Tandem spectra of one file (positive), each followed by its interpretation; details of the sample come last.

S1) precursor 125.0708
1. 56.050,22 = C3H6N+ (C3H3NO lost)
2. 70.065,2 = C4H8N+ (C2HNO lost)
3. 96.068,6
4. 97.076,28 = C5H9N2+ (CO lost)
5. 102.022,2
6. 125.071,100 = C6H9N2O+ (precursor)
Assignment: Ion C6H9N2O+, likely [M+H]+ of C6H8N2O; structure open. This scan alone may not settle the call. Confidence 0.74. RT = 0.3 min

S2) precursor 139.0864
1. 70.065,2 = C4H8N+ (C3H3NO lost)
2. 80.948,9
3. 83.061,2 = C4H7N2+ (C3H4O lost)
4. 95.060,2 = C5H7N2+ (C2H4O lost)
5. 95.068,3
6. 96.044,2 = C5H6NO+ (C2H5N lost)
7. 96.068,2
8. 97.048,4
9. 100.024,2
10. 109.076,2 = C6H9N2+ (CH2O lost)
11. 110.084,23
12. 111.055,2 = C5H7N2O+ (C2H4 lost)
13. 111.092,38 = C6H11N2+ (CO lost)
14. 123.055,2 = C6H7N2O+ (CH4 lost)
15. 124.063,24 = C6H8N2O+•
16. 139.086,100 = C7H11N2O+ (precursor)
Assignment: Ion C7H11N2O+, likely [M+H]+ of C7H10N2O; structure open. Confidence 0.76. RT = 0.3 min

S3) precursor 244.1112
1. 60.081,21 = C3H10N+ protonated trimethylamine
2. 84.081,5 = C5H10N+ (C5H8N2O2S lost)
3. 126.024,11 = C5H6N2S+•
4. 141.048,100 = C6H9N2S+ (C4H9NO2 lost)
5. 200.121,33 = C9H18N3S+ (CO2 lost)
6. 244.111,6 = C10H18N3O2S+ (precursor)
Assignment: Likely S-methyl-ergothioneine, CSc1ncc(CC(C(=O)[O-])[N+](C)(C)C)[nH]1 (C10H17N3O2S, [M+H]+). Confidence 0.81. RT = 0.3 min.
Chance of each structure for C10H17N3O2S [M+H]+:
81% S-methyl-ergothioneine, CSc1ncc(CC(C(=O)[O-])[N+](C)(C)C)[nH]1
19% not listed

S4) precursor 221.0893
1. 70.065,14 = C4H8N+ (C5H6NNaO3 lost)
2. 72.081,5 = C4H10N+ (C5H4NNaO3 lost)
3. 74.060,4 = C3H8NO+ (C6H6NNaO2 lost)
4. 84.044,4 = C4H6NO+ (C5H8NNaO2 lost)
5. 84.081,12 = C5H10N+ (C4H4NNaO3 lost)
6. 84.960,10
7. 86.097,6 = C5H12N+ (C4H2NNaO3 lost)
8. 95.060,5 = C5H7N2+ (C4H7NaO3 lost)
9. 104.053,4
10. 110.071,19
11. 119.058,6 = C5H8N2Na+ (C4H6O3 lost)
12. 120.081,7 = C8H10N+ (CH4NNaO3 lost)
13. 123.091,22 = C7H11N2+ (C2H3NaO3 lost)
14. 141.138,5
15. 145.073,100 = C7H10N2Na+ (C2H4O3 lost)
16. 189.063,100 = C8H10N2NaO2+ (CH4O lost)
17. 193.003,13
18. 203.007,6
19. 203.051,5
20. 211.014,11
21. 211.047,8
22. 221.090,75 = C9H14N2NaO3+ (precursor)
Assignment: Best ion formula, uncertain: C9H14N2NaO3+. Confidence 0.84. RT = 0.4 min

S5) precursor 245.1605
1. 60.045,2 = C2H6NO+ (C8H15N3O2 lost)
2. 60.081,12 = C3H10N+ (C7H11N3O3 lost)
3. 61.085,4
4. 70.065,17 = C4H8N+ (C6H13N3O3 lost)
5. 71.061,6 = C3H7N2+ (C7H14N2O3 lost)
6. 72.081,5 = C4H10N+ (C6H11N3O3 lost)
7. 84.081,13 = C5H10N+ (C5H11N3O3 lost)
8. 85.084,5
9. 86.096,9 = C5H12N+ (C5H9N3O3 lost)
10. 88.087,4 = C3H10N3+ (C7H11NO3 lost)
11. 112.076,4 = C6H10NO+ (C4H11N3O2 lost)
12. 114.091,5 = C6H12NO+ (C4H9N3O2 lost)
13. 115.086,15 = C5H11N2O+ (C5H10N2O2 lost)
14. 116.070,12 = C5H10NO2+ (C5H11N3O lost)
15. 120.081,3 = C8H10N+ (C2H11N3O3 lost)
16. 123.091,50 = C7H11N2+ (C3H10N2O3 lost)
17. 126.024,4
18. 127.028,3
19. 129.102,5 = C6H13N2O+ (C4H8N2O2 lost)
20. 141.048,36
21. 142.052,37
22. 156.071,13
23. 157.097,10 = C7H13N2O2+ (C3H8N2O lost)
24. 158.081,33 = C7H12NO3+ (C3H9N3 lost)
25. 158.129,4 = C7H16N3O+ (C3H5NO2 lost)
26. 175.107,6 = C7H15N2O3+ (C3H6N2 lost)
27. 185.074,43
28. 200.102,3 = C8H14N3O3+ (C2H7N lost)
29. 200.121,2
30. 201.125,20
31. 203.150,11 = C8H19N4O2+ (C2H2O lost)
32. 215.049,2
33. 228.134,3 = C10H18N3O3+ (NH3 lost)
34. 245.161,100 = C10H21N4O3+ (precursor)
Assignment: Best ion formula, uncertain: C10H21N4O3+. Another ion of the same compound would help confirm this. Confidence 0.54. RT = 0.4 min

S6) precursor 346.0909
1. 81.034,16 = C5H5O+
2. 113.000,17 = CH6O4P+
3. 136.062,100 = C5H6N5+
Assignment: [M+H]+ of C11H16N5O6P; a weak lead is COP(=O)(O)OCC1OC(n2cnc3c(N)ncnc32)CC1O or something close to it. Likely class: Purine nucleotides. Confidence 0.51. RT = 0.5 min.
Chance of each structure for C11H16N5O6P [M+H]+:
13% COP(=O)(O)OCC1OC(n2cnc3c(N)ncnc32)CC1O
13% COC1CC(n2cnc3c(N)ncnc32)OC1COP(=O)(O)O
74% not listed

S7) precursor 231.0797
1. 60.081,3 = C3H10N+ (C6H5NO3S lost)
2. 66.034,3 = C4H4N+ (C5H11NO3S lost)
3. 70.065,3 = C4H8N+ (C5H7NO3S lost)
4. 84.081,3 = C5H10N+ (C4H5NO3S lost)
5. 86.096,3 = C5H12N+ (C4H3NO3S lost)
6. 98.060,7 = C5H8NO+ (C4H7NO2S lost)
7. 111.092,2 = C6H11N2+ (C3H4O3S lost)
8. 114.037,24 = C5H8NS+ (C4H7NO3 lost)
9. 120.081,2 = C8H10N+ (CH5NO3S lost)
10. 123.092,3 = C7H11N2+ (C2H4O3S lost)
11. 127.032,3 = C5H7N2S+ (C4H8O3 lost)
12. 128.036,2
13. 129.102,3 = C6H13N2O+ (C3H2O2S lost)
14. 139.086,4 = C7H11N2O+ (C2H4O2S lost)
15. 142.056,2
16. 155.064,4 = C7H11N2S+ (C2H4O3 lost)
17. 157.043,2 = C6H9N2OS+ (C3H6O2 lost)
18. 168.035,2
19. 171.058,36 = C7H11N2OS+ (C2H4O2 lost)
20. 172.097,2 = C8H14NO3+ (CHNS lost)
21. 185.074,2 = C8H13N2OS+ (CH2O2 lost)
22. 187.109,2
23. 203.051,2
24. 226.067,2
25. 231.080,100 = C9H15N2O3S+ (precursor)
Assignment: Best ion formula, uncertain: C9H15N2O3S+. This scan alone may not settle the call. Confidence 0.79. RT = 0.5 min.
Chance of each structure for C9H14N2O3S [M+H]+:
28% reticulatin A, CSc1c(CC(O)C(=O)[O-])[n+](C)cn1C
5% reticulatin B, COC(C(=O)[O-])c1c(SC)n(C)c[n+]1C
3% Cc1nc(N(C)C)sc1CC(O)C(=O)O
64% not listed

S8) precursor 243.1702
1. 58.066,1 = C3H8N+ (C9H15NO3 lost)
2. 70.065,1 = C4H8N+ (C8H15NO3 lost)
3. 84.044,2 = C4H6NO+ (C8H17NO2 lost)
4. 84.081,4 = C5H10N+ (C7H13NO3 lost)
5. 86.096,4 = C5H12N+ (C7H11NO3 lost)
6. 117.054,1 = C5H9O3+ (C7H14N2 lost)
7. 127.050,11 = C5H7N2O2+ (C7H16O lost)
8. 129.102,2 = C6H13N2O+ (C6H10O2 lost)
9. 141.048,5
10. 183.058,1
11. 184.097,1 = C9H14NO3+ (C3H9N lost)
12. 197.165,29 = C11H21N2O+ (CH2O2 lost)
13. 243.170,100 = C12H23N2O3+ (precursor)
Assignment: Ion C12H23N2O3+, likely [M+H]+ of C12H22N2O3; structure open. Confidence 0.87. RT = 0.5 min

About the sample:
Source given for the study: environmental samples
Mass spectrometer: Q Exactive
Method: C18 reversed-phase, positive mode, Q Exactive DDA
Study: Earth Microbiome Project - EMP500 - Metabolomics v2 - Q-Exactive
